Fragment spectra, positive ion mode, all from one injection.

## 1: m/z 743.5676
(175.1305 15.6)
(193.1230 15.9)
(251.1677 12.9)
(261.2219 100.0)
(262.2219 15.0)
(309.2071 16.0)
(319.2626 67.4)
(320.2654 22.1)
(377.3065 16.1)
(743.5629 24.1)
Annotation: Candidate ion formulas, none certain: C41H80N2O7P+ (94% of fragment height). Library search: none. Eluted at 8.7 min.

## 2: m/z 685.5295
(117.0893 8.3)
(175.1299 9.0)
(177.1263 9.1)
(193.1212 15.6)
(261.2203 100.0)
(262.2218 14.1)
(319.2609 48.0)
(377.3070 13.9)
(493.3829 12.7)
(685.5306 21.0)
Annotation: Candidate ion formulas, none certain: C37H73N4O5S+ (96% of fragment height). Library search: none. Eluted at 8.5 min.

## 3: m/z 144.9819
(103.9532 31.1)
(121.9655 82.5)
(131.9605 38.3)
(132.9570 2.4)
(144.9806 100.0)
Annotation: Likely inorganic or metal-containing ion. Eluted at 8.7 min.

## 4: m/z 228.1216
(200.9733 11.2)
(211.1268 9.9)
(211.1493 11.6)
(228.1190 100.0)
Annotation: Tentative composition C9H19NNaO4+. Another ion of the same compound would help confirm this. Eluted at 8.2 min.

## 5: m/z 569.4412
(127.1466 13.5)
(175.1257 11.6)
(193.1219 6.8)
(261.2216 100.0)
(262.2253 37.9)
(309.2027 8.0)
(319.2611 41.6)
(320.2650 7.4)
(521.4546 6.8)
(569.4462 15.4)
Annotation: Fragments with one fitting formula: 127.1466 C9H19+. No confident formula. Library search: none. Eluted at 8.2 min.

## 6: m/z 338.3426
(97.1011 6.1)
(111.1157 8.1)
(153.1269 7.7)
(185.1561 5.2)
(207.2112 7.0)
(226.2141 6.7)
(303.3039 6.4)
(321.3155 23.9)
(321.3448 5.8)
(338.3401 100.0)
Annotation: A weak lead: FA 22:1 amide, C22H43NO, [M+H]+. Eluted at 8.4 min.
Peaks:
97.1011: C7H13+
111.1157: C8H15+
153.1269: C10H17O+
207.2112: C15H27+
226.2141: C14H28NO+
303.3039: C22H39+ loss of H2O + NH3
321.3155: C22H41O+ loss of NH3
338.3401: C22H44NO+ precursor

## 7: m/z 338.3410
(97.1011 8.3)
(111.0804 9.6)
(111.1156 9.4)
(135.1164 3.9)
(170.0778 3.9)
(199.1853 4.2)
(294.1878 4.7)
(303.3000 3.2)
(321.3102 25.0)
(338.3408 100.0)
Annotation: Tentative composition C22H44NO+. Eluted at 8.4 min.

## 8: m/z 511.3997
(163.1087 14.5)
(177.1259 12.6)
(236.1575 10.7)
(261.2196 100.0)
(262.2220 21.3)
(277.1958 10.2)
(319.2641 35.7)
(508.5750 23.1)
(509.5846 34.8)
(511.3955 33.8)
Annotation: No confident formula. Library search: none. Eluted at 7.9 min.

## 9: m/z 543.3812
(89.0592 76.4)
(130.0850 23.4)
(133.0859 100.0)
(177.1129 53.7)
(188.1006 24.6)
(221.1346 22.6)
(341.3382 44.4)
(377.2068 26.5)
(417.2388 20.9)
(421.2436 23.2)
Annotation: Fragments with one fitting formula: 89.0592 C4H9O2+. No confident formula. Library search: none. Eluted at 8.3 min.

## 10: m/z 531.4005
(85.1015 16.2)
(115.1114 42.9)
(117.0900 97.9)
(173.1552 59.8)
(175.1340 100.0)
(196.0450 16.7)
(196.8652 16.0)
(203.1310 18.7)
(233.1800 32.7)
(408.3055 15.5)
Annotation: Fragments with one fitting formula: 173.1552 C10H21O2+, 85.1015 C6H13+. No confident formula. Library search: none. Eluted at 8.5 min.

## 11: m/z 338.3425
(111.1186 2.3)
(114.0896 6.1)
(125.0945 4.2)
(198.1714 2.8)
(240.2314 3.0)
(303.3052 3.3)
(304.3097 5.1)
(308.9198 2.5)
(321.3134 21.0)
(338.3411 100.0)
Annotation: Likely the lipid FA 22:1 amide (C22H43NO, [M+H]+). Eluted at 8.4 min.
Peaks:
111.1186: C8H15+
114.0896: C6H12NO+
125.0945: C8H13O+
240.2314: C15H30NO+ loss of C7H14
303.3052: C22H39+ loss of H2O + NH3
321.3134: C22H41O+ loss of NH3
338.3411: C22H44NO+ precursor

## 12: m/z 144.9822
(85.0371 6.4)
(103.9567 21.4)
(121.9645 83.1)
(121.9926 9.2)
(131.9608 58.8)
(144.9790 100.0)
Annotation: Reads as iron adduct ion (FeC3H7NO2+). Eluted at 8.5 min.

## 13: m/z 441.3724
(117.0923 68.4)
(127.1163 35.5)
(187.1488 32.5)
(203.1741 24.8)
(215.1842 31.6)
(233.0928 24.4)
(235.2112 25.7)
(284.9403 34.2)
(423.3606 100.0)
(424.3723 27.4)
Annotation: Composition C30H49O2+; not identified further. Eluted at 7.9 min.

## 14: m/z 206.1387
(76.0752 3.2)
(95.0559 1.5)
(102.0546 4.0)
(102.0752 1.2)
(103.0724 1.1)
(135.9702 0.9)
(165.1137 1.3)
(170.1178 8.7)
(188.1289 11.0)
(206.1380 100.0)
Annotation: [M+H]+ of C9H19NO4, probably Dexpanthenol, CC(C)(CO)C(O)C(=O)NCCCO. Likely class: Fatty Acyls. Eluted at 8.6 min.
Peaks:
76.0752: C3H10NO+
102.0546: C4H8NO2+ from *C(=O)NCCCO
165.1137: C7H17O4+ loss of C2H3N
170.1178: C9H16NO2+ loss of 2 H2O
188.1289: C9H18NO3+ loss of H2O
206.1380: C9H20NO4+ precursor
Chance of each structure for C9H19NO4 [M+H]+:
Dexpanthenol, CC(C)(CO)C(O)C(=O)NCCCO 0.80
other 0.20

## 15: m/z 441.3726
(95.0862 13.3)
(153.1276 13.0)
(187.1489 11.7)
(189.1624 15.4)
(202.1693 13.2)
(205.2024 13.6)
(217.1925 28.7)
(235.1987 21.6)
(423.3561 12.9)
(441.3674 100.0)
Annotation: Tentative composition C30H49O2+. Eluted at 8.0 min.

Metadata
Organism or sample type: Homo sapiens
Instrument: maXis
Study design: Skin swab extracts from human subjects, including lesions, were analysed by LC-MS/MS for untargeted metabolomics. Swabs were arranged on two plates, with blanks, pooled QCs, saline and lotion controls.
Preparation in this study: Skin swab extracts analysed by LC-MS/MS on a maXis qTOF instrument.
Run details: material: skin swab extract
Study: skin swabs
Keywords: skin swabs, lesions
